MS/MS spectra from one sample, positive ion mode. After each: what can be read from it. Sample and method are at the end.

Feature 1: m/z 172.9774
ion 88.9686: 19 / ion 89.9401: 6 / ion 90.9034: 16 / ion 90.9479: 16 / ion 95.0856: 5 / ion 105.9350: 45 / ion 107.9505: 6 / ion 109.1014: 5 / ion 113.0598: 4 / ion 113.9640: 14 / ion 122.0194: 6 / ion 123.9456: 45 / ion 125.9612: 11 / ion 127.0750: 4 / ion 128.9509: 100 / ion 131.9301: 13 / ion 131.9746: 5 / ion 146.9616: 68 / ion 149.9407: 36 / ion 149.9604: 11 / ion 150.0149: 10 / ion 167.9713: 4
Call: Reads as inorganic or metal-containing ion. Observed at 0.8 min.

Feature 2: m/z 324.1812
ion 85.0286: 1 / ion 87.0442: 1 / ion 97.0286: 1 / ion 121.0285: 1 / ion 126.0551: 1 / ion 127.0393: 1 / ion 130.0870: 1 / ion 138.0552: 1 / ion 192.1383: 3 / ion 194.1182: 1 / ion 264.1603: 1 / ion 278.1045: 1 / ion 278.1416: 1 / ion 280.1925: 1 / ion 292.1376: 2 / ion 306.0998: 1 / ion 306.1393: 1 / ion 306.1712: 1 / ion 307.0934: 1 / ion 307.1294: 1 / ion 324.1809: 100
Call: Ion formula probably C17H26NO5+. A better scan would help confirm this. Observed at 0.7 min.
Annotated peaks: 85.0286 C4H5O2+ | 87.0442 C4H7O2+ | 97.0286 C5H5O2+ | 121.0285 C7H5O2+ | 126.0551 C6H8NO2+ | 127.0393 C6H7O3+ | 130.0870 C6H12NO2+ | 138.0552 C7H8NO2+ | 192.1383 C12H18NO+ | 194.1182 C11H16NO2+ | 264.1603 C15H22NO3+ loss of C2H4O2 | 280.1925 C16H26NO3+ loss of CO2 | 306.1712 C17H24NO4+ loss of H2O | 324.1809 C17H26NO5+ (precursor)

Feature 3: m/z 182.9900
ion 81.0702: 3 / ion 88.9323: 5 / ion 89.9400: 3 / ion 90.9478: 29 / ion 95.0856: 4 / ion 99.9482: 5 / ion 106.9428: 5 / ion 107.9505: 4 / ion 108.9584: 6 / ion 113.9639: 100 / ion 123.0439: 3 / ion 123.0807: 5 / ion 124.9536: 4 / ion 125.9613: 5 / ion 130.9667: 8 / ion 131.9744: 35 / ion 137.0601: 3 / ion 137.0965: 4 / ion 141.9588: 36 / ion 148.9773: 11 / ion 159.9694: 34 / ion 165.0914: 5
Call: Reads as inorganic or metal-containing ion. Observed at 0.8 min.

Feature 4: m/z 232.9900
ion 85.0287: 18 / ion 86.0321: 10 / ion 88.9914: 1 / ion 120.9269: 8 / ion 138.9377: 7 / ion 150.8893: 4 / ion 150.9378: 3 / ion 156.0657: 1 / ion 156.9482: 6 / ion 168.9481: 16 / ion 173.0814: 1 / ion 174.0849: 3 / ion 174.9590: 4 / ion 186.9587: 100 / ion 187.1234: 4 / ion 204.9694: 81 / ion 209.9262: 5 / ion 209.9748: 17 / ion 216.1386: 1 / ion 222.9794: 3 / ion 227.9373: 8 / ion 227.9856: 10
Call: Reads as inorganic or metal-containing ion. Observed at 0.7 min.

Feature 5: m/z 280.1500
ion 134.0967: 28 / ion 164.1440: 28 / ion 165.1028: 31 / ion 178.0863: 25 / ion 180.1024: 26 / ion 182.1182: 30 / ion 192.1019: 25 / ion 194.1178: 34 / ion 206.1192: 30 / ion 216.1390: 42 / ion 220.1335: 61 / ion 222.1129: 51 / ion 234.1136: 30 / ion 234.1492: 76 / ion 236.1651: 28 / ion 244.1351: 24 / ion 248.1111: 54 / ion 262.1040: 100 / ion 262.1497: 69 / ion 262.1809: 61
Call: Small ions: 165.1028 C9H13N2O+, 164.1440 C11H18N+, 134.0967 C9H12N+. Observed at 0.7 min.

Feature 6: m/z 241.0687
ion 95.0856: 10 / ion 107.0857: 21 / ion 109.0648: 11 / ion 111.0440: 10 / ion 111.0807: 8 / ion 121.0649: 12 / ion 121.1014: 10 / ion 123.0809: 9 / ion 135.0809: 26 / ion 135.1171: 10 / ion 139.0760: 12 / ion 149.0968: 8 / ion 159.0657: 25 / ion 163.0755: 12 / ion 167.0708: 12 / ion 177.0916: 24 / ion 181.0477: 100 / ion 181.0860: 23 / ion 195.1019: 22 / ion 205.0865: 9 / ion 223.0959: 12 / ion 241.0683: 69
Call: [M+Na]+ of C9H14O6; a weak lead is triacetin, CC(=O)OCC(COC(C)=O)OC(C)=O or something close to it. Observed at 0.8 min.
Structure candidates for C9H14O6 [M+Na]+, most likely first: triacetin, CC(=O)OCC(COC(C)=O)OC(C)=O (16%) | none of these (84%)
Annotated peaks: 95.0856 C7H11+ | 109.0648 C7H9O+ | 111.0440 C6H7O2+ | 111.0807 C7H11O+ | 121.0649 C8H9O+ | 123.0809 C8H11O+ | 139.0760 C8H11O2+ | 159.0657 C7H11O4+ loss of C2H3NaO2 | 167.0708 C9H11O3+ loss of H3NaO3 | 181.0477 C7H10NaO4+ loss of C2H4O2 | 241.0683 C9H14NaO6+ (precursor)

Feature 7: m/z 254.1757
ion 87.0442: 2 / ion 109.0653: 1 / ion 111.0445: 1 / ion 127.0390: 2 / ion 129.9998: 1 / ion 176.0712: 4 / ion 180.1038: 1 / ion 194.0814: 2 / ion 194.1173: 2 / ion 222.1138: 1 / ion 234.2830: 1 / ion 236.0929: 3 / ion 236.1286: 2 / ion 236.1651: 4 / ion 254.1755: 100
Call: Ion formula probably C14H24NO3+. A better scan would help confirm this. Observed at 0.7 min.

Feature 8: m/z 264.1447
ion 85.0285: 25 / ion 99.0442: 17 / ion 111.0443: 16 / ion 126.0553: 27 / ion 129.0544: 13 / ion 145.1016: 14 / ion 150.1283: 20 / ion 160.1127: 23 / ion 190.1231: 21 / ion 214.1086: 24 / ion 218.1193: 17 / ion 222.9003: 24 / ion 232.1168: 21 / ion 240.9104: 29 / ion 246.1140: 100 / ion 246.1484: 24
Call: The ion is C11H22NO6+. A better scan would help confirm this. Observed at 0.8 min.

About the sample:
Source given for the study: environmental samples
Acquired on: Q Exactive
Preparation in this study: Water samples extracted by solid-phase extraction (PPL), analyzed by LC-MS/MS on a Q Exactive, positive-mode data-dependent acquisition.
Setting: coral reef, Moorea
Material: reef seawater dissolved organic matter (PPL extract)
Extract: solid-phase extraction (PPL)
Data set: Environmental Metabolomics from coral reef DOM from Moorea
